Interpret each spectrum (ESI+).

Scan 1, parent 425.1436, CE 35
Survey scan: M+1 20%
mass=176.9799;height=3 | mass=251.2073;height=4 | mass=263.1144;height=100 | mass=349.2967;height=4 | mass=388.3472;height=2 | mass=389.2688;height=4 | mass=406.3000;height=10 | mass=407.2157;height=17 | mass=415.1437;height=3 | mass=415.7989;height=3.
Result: Formula candidates: C14H26N4O9P+, score 0.11. Observed at 41.0 min.

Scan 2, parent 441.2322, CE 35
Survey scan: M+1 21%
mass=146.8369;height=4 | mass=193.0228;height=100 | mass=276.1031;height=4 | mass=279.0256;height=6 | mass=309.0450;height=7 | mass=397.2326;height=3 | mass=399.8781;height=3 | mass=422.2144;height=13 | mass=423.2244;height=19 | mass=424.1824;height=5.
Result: Formula candidates: C18H34N4NaO7+, score 0.13. Observed at 41.2 min.

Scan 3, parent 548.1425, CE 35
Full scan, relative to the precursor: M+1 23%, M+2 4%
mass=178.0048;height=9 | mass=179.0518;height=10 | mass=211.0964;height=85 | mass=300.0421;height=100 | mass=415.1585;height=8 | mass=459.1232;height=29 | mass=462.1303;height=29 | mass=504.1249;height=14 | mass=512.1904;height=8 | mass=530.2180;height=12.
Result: Unassigned. Observed at 41.4 min.

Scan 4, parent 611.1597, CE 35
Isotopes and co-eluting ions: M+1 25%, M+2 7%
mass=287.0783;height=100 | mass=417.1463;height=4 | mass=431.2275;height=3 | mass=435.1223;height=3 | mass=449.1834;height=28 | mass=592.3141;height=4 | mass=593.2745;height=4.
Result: Ion formula probably C27H31O16+. A better scan would help confirm this. Observed at 41.4 min.

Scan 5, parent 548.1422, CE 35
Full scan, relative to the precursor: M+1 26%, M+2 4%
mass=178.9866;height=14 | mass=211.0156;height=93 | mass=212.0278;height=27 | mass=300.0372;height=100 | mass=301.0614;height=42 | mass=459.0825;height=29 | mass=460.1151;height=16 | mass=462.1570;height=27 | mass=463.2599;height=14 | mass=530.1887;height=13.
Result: Unassigned. Observed at 41.4 min.

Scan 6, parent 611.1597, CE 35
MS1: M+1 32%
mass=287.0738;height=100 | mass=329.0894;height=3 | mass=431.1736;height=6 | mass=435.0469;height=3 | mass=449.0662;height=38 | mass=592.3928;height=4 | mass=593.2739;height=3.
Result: Ion formula probably C27H31O16+. A better scan would help confirm this. Observed at 41.5 min.

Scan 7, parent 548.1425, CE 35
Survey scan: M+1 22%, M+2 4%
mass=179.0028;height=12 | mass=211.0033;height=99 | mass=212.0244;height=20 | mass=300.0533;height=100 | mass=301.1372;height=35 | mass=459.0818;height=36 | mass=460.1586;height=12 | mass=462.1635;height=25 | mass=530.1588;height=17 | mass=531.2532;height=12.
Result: No annotation. Observed at 41.5 min.

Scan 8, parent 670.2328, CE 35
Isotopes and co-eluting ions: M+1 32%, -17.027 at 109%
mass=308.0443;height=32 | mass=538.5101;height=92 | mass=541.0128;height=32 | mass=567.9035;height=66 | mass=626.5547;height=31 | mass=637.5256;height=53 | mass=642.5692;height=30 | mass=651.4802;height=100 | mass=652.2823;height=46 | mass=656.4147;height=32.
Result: Ion formula probably C30H40NO16+. Another ion of the same compound would help confirm this. Some main peaks are unassigned, so the spectrum may be mixed. Observed at 41.7 min.

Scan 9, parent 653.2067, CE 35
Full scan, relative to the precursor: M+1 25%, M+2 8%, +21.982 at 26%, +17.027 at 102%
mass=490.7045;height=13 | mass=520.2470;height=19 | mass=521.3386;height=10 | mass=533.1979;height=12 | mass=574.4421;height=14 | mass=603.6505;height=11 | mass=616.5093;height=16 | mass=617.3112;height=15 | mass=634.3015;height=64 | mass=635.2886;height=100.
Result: Ion formula probably C30H37O16+. A better scan would help confirm this. Some main peaks are unassigned, so the spectrum may be mixed. Observed at 41.7 min.

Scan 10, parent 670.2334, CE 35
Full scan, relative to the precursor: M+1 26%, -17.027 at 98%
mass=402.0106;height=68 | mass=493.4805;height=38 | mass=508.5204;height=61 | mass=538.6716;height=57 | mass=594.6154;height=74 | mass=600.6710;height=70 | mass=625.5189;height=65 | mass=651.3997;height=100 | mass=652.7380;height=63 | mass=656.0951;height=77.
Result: Ion formula probably C30H40NO16+. Another ion of the same compound would help confirm this. Some main peaks are unassigned, so the spectrum may be mixed. Observed at 41.7 min.

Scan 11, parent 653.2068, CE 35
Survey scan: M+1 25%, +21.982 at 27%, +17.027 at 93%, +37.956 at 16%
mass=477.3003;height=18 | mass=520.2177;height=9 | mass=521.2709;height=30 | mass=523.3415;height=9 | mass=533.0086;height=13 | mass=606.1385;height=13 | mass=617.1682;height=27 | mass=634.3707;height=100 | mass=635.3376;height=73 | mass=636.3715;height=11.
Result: Ion formula probably C30H37O16+. A better scan would help confirm this. Some main peaks are unassigned, so the spectrum may be mixed. Observed at 41.8 min.

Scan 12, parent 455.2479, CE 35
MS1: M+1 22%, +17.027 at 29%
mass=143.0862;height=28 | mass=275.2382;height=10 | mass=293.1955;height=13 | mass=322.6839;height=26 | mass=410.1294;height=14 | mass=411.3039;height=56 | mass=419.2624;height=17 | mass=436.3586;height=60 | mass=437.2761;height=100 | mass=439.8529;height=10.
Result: Precursor loses C6H10O5 to 293.1955. Fragments with one fitting formula: 143.0862 C11H11+. Observed at 41.8 min.

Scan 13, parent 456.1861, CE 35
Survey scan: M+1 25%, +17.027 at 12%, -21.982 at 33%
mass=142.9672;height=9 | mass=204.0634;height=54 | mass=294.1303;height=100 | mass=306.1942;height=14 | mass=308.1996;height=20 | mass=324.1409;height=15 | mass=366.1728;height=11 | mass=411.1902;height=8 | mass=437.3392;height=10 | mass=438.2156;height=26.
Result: Ion formula probably C21H30NO10+. (p = 0.50). Observed at 41.9 min.
Annotated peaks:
- m/z 308.1996 C18H28O4+•

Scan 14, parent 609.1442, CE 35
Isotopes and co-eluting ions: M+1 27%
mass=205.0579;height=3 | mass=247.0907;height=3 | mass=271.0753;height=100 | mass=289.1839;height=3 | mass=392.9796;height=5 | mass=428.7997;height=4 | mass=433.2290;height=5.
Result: Ion formula probably C27H29O16+. A better scan would help confirm this. (p = 0.83). Observed at 42.0 min.
Annotated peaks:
- m/z 271.0753 C19H11O2+
Chance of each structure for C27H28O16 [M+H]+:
- O=C(O)C1OC(Oc2cc3oc(-c4ccccc4)cc(=O)c3c(O)c2OC2OC(CO)C(O)C(O)C2O)C(O)C(O)C1O (0.13)
- Apigenin 7-glucuronosyl-glucoside, O=C(O)C1OC(OCC2OC(Oc3cc(O)c4c(=O)cc(-c5ccc(O)cc5)oc4c3)C(O)C(O)C2O)C(O)C(O)C1O (0.07)
- O=C(OC1OC(CO)C(O)C(O)C1O)C1OC(Oc2cc(O)c3c(=O)cc(-c4ccc(O)cc4)oc3c2)C(O)C(O)C1O (0.03)
- not listed (0.77)

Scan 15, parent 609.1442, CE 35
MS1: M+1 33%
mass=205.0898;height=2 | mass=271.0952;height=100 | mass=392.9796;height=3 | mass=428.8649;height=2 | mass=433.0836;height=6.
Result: Ion formula probably C27H29O16+. A better scan would help confirm this. Observed at 42.0 min.

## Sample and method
Listed for the study as a whole: Petroselinum crispum, blank sample
Instrument: LTQ-FT (Thermo Fisher Scientific)
This injection: cultivar: Paramount; tissue: shoot; treatment: cultivation shelf grown; organism: Petroselinum crispum
Data set: LC-MS analysis of parsley
Repository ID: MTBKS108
